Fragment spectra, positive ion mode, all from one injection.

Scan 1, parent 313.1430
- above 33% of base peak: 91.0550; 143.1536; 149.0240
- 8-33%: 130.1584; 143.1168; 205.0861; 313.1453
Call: Tentatively Benzyl butyl phthalate, CCCCOC(=O)c1ccccc1C(=O)OCc1ccccc1 or a related isomer (C19H20O4, [M+H]+). Much of the strong signal is not assigned to this ion. Retention time: 8.4 min.

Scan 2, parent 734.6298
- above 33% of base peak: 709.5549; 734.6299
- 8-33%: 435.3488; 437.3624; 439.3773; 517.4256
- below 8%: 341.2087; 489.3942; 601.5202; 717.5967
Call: The ion is C45H84NO6+. Retention time: 8.9 min.

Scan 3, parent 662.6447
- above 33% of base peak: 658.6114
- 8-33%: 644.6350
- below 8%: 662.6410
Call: The ion is C43H84NO3+. A better scan would help confirm this. Much of the strong signal is not assigned to this ion. Retention time: 8.6 min.

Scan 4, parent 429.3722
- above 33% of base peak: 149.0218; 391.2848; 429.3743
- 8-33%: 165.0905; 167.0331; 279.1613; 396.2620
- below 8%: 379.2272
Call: Best ion formula, uncertain: C29H49O2+. A better scan would help confirm this. Much of the strong signal is not assigned to this ion. Retention time: 8.6 min.

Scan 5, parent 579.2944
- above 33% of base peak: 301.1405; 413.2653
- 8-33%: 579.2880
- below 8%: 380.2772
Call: Best ion formula, uncertain: C32H44NaO8+. Estimated probability 0.69. Retention time: 8.9 min.
Assigned peaks: 301.1405 = C16H22NaO4+; 579.2880 = C32H44NaO8+ precursor

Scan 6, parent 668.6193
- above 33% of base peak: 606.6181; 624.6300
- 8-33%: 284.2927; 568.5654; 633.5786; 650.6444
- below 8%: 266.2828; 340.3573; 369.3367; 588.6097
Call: Precursor loses H2O + NH3 to 633.5786, CO2 to 624.6300. Formula candidates: C41H82NO5+ (score 0.82, explains 83%). If right, neutral C41H78O5, [M+NH4]+. Assuming C41H82NO5+: fragment formulas: 633.5786 C41H77O4+, 624.6300 C40H82NO3+, 606.6181 C40H80NO2+, 588.6097 C40H78NO+, 568.5654 C36H74NO3+, 369.3367 C23H45O3+, 340.3573 C22H46NO+, 284.2927 C18H38NO+, 266.2828 C18H36N+. Retention time: 8.6 min.

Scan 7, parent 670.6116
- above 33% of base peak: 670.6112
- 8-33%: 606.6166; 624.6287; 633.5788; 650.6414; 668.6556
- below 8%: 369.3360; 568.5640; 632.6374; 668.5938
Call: Best ion formula, uncertain: C42H81NNaO3+. A better scan would help confirm this. Retention time: 8.6 min.

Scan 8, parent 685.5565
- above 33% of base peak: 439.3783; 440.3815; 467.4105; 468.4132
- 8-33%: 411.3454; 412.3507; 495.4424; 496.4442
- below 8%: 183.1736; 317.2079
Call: Best ion formula, uncertain: C45H74NaO3+. Another ion of the same compound would help confirm this. Much of the strong signal is not assigned to this ion. Retention time: 9.0 min.

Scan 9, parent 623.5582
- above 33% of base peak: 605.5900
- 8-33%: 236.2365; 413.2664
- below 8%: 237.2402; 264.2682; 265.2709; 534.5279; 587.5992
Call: The ion is C39H75O5+. A better scan would help confirm this. Much of the strong signal is not assigned to this ion. Retention time: 8.5 min.

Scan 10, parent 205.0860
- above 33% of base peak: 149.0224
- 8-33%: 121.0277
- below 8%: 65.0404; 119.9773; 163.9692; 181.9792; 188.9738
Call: [M+H-H2O]+ of C12H14O4, probably Monobutyl phthalate, CCCCOC(=O)c1ccccc1C(=O)O. Estimated probability 0.86. Retention time: 8.9 min.
Assigned peaks: 121.0277 = C7H5O2+ (*c1ccccc1C(=O)O); 149.0224 = C8H5O3+ (*C(=O)c1ccccc1C(=O)O)
Ranked candidates for C12H14O4 [M+H-H2O]+: Monobutyl phthalate, CCCCOC(=O)c1ccccc1C(=O)O (0.86); not listed (0.14)

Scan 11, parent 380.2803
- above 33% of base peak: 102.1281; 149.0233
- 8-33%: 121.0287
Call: Best ion formula, uncertain: C22H38NO4+. Estimated probability 0.66. Retention time: 8.5 min.
Assigned peaks: 121.0287 = C7H5O2+; 149.0233 = C8H5O3+

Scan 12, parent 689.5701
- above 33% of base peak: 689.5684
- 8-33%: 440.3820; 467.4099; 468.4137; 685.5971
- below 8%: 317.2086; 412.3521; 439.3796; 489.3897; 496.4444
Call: Best ion formula, uncertain: C41H78NaO6+. Retention time: 9.0 min.

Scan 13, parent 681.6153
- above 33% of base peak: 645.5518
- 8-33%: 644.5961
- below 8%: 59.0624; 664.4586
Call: Best ion formula, uncertain: C41H81N2O5+. Another ion of the same compound would help confirm this. Much of the strong signal is not assigned to this ion. Retention time: 8.4 min.

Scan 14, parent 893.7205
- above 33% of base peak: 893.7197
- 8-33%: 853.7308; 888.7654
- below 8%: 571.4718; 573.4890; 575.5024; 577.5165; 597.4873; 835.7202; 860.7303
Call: Best ion formula, uncertain: C55H98NaO7+. Retention time: 9.0 min.
Assigned peaks: 573.4890 = C37H65O4+; 835.7202 = C55H95O5+ (H3NaO2 lost); 853.7308 = C55H97O6+ (HNaO lost); 893.7197 = C55H98NaO7+ precursor

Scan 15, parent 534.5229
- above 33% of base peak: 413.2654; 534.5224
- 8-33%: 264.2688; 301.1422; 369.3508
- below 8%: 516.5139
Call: Best ion formula, uncertain: C35H68NO2+. A better scan would help confirm this. Much of the strong signal is not assigned to this ion. Retention time: 8.5 min.

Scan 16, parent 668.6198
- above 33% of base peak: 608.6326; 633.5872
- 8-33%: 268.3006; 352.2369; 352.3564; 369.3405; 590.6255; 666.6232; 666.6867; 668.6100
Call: The ion is C41H82NO5+. A better scan would help confirm this. Estimated probability 0.94. Retention time: 8.9 min.
Assigned peaks: 268.3006 = C18H38N+; 352.3564 = C23H46NO+; 590.6255 = C40H80NO+ (CH2O4 lost); 668.6100 = C41H82NO5+ precursor

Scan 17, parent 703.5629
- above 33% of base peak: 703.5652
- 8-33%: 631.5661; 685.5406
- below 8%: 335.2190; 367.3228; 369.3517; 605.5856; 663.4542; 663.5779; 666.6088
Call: The ion is C45H76NaO4+. Another ion of the same compound would help confirm this. Retention time: 8.5 min.

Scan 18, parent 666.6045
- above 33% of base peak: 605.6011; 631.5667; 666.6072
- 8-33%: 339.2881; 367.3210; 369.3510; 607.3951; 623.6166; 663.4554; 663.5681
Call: Ion C41H80NO5+, likely [M+NH4]+ of C41H76O5; structure open. Retention time: 8.5 min.

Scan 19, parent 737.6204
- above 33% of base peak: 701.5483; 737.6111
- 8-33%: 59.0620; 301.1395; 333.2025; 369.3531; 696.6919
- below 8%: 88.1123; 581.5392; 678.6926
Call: Best ion formula, uncertain: C47H81N2O4+. Another ion of the same compound would help confirm this. Much of the strong signal is not assigned to this ion. Retention time: 8.8 min.

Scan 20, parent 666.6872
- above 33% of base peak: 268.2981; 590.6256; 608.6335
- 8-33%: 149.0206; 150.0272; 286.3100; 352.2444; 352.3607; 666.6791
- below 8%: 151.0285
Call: Reads as inorganic or metal-containing ion. A better scan would help confirm this. Estimated probability 0.78. Retention time: 8.9 min.

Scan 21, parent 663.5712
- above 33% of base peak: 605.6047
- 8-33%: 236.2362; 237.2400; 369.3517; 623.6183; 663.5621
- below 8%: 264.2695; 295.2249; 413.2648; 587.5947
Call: Best ion formula, uncertain: C45H75O3+. Much of the strong signal is not assigned to this ion. Retention time: 8.5 min.

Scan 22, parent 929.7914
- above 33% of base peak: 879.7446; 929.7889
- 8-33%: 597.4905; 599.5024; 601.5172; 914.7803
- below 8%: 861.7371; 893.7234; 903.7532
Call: The ion is C57H105N2O7+. Another ion of the same compound would help confirm this. Retention time: 9.0 min.

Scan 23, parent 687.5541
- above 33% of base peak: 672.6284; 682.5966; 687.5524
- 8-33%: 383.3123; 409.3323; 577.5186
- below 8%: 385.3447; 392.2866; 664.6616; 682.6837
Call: Best ion formula, uncertain: C41H76NaO6+. Much of the strong signal is not assigned to this ion. Retention time: 8.8 min.

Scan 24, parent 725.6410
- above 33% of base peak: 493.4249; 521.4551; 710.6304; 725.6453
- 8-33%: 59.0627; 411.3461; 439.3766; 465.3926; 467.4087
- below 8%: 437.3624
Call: Formula candidates: C43H85N2O6+ (score 0.49, explains 92%). Retention time: 9.1 min.

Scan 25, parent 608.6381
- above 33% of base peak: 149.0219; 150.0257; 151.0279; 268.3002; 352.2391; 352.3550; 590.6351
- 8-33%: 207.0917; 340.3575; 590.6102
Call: The ion is C40H82NO2+. A better scan would help confirm this. Retention time: 8.9 min.

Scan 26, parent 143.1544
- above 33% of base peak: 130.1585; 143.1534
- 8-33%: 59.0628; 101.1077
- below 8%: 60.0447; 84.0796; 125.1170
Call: Best ion formula, uncertain: C8H19N2+. This spectrum alone may not be enough to confirm it. Retention time: 8.4 min.

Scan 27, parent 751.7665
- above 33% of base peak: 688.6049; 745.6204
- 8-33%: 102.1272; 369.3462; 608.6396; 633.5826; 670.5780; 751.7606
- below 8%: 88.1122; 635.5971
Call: By mass alone: 102.1272 C6H16N+, 88.1122 C5H14N+. Retention time: 8.9 min.

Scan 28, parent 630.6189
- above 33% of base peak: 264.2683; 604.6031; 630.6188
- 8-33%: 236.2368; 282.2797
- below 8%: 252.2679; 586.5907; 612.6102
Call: The ion is C42H80NO2+. Class: Sphingolipids. A better scan would help confirm this. Estimated probability 0.93. Retention time: 8.4 min.
Assigned peaks: 236.2368 = C16H30N+; 252.2679 = C17H34N+; 264.2683 = C18H34N+; 282.2797 = C18H36NO+; 586.5907 = C40H76NO+ (C2H4O lost); 604.6031 = C40H78NO2+ (C2H2 lost); 612.6102 = C42H78NO+ (H2O lost)

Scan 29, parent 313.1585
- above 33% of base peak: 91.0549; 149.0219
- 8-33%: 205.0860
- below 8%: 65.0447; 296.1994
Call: By mass alone: 91.0549 C7H7+. Often a marker: 91.0549 (benzyl or tropylium); isomers are possible. Formula candidates: C15H25N2O3S+ (score 0.39, explains 71%). Retention time: 8.7 min.

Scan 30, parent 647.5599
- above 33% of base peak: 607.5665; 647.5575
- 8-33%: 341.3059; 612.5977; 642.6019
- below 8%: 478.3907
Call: Best ion formula, uncertain: C39H76NaO5+. Retention time: 8.8 min.
Assigned peaks: 341.3059 = C21H41O3+; 647.5575 = C39H76NaO5+ precursor

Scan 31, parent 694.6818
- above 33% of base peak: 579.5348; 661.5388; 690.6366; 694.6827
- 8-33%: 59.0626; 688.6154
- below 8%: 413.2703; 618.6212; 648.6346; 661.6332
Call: Reads as inorganic or metal-containing ion. Estimated probability 0.80. Retention time: 8.6 min.

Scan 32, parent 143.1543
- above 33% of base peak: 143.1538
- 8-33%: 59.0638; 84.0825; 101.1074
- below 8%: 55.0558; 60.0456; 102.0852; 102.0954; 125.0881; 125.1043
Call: Best ion formula, uncertain: C8H19N2+. This spectrum alone may not be enough to confirm it. Retention time: 8.8 min.

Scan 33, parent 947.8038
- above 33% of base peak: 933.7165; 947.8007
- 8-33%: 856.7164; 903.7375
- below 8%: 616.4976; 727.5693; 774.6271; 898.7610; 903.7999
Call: Best ion formula, uncertain: C57H107N2O8+. Another ion of the same compound would help confirm this. Much of the strong signal is not assigned to this ion. Retention time: 8.7 min.

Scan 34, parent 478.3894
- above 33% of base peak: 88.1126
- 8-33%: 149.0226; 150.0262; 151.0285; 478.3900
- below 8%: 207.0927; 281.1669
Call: Best ion formula, uncertain: C29H52NO4+. A better scan would help confirm this. Estimated probability 0.78. Retention time: 8.6 min.
Assigned peaks: 88.1126 = C5H14N+; 149.0226 = C8H5O3+; 478.3900 = C29H52NO4+ precursor

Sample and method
Run type: pooled QC
Method: QTOF positive mode
Data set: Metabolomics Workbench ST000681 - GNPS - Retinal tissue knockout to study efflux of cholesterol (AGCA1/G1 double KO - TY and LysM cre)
